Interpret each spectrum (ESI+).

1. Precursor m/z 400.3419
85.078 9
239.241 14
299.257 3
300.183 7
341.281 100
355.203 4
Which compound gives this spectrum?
Tentative composition C23H46NO4+. A better scan would help confirm this. Much of the strong signal is not assigned to this ion. Elutes at 18.7 min.

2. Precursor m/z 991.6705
478.369 14 C32H48NO2+
496.383 100
510.422 7
599.488 36
Best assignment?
Composition C48H101N2O14P2+; not identified further. A better scan would help confirm this. Elutes at 17.7 min.

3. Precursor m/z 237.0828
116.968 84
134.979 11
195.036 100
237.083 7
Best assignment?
Probably not a sample metabolite as such: calcium adduct ion, CaC8H21O3S+. Elutes at 17.6 min.

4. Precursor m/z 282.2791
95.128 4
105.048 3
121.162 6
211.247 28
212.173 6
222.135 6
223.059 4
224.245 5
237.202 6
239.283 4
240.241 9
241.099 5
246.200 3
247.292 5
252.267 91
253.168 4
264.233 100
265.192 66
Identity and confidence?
Tentative composition C18H36NO+. Much of the strong signal is not assigned to this ion. Elutes at 18.4 min.

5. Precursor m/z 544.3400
104.107 55 C5H14NO+
146.982 13 C2H5NaO4P+
184.073 8
339.289 6 C21H39O3+
485.263 100 C23H43NaO7P+
544.336 7 C26H52NNaO7P+ (precursor)
Identity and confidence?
Likely formula C26H52NO7P ([M+Na]+, ion C26H52NNaO7P+). Class: Glycerophospholipids. Elutes at 18.6 min.

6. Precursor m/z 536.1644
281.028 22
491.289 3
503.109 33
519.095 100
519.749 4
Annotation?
Likely siloxane background ion. A better scan would help confirm this. Elutes at 18.4 min.

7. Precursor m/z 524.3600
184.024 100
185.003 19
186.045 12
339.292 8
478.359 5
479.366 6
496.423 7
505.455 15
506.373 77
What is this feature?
Tentative composition C26H53NO7P+. The selected precursor is its M+2 isotope peak. Elutes at 17.8 min.

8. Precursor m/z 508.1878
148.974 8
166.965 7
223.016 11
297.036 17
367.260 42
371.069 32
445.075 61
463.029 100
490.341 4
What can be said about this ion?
Likely siloxane background ion. A better scan would help confirm this. Elutes at 19.2 min.

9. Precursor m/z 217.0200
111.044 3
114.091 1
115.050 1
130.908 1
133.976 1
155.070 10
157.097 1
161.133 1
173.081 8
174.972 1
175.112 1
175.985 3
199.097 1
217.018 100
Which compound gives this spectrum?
No formula scored well. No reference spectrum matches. Elutes at 19.0 min.

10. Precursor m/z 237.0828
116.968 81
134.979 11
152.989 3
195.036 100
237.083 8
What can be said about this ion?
Probably not a sample metabolite as such: calcium adduct ion, CaC8H21O3S+. Elutes at 18.7 min.

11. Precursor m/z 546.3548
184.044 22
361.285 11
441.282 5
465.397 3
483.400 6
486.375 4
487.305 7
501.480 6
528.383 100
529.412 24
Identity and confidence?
Composition C28H53NO7P+; not identified further. A better scan would help confirm this. Much of the strong signal is not assigned to this ion. Elutes at 18.5 min.

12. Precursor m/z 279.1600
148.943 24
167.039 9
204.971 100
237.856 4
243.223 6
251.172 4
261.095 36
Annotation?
Composition C16H23O4+; not identified further. A better scan would help confirm this. Much of the strong signal is not assigned to this ion. Elutes at 18.7 min.

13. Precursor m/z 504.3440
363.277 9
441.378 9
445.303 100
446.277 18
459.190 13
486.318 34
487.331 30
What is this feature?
Composition C26H51NO6P+; not identified further. A better scan would help confirm this. Elutes at 18.9 min.

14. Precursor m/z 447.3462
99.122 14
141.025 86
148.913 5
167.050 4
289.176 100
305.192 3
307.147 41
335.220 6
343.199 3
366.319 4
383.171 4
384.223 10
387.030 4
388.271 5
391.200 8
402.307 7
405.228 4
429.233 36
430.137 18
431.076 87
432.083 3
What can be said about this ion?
Tentative composition C28H47O4+. Much of the strong signal is not assigned to this ion. Elutes at 18.7 min.

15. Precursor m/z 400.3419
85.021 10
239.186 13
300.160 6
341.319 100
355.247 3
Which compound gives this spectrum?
Tentative composition C23H46NO4+. Much of the strong signal is not assigned to this ion. Elutes at 17.7 min.

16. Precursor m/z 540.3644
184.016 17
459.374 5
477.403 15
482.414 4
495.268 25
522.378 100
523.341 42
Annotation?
Composition C26H55NO8P+; not identified further. A better scan would help confirm this. Much of the strong signal is not assigned to this ion. Elutes at 18.9 min.

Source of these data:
Sample origin: Mus musculus
Mass spectrometer: LTQ Orbitrap Velos
Preparation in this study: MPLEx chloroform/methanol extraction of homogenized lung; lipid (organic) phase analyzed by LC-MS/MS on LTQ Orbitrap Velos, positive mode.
Material: lung
Method: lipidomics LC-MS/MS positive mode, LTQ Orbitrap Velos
Time: 2 days
Title: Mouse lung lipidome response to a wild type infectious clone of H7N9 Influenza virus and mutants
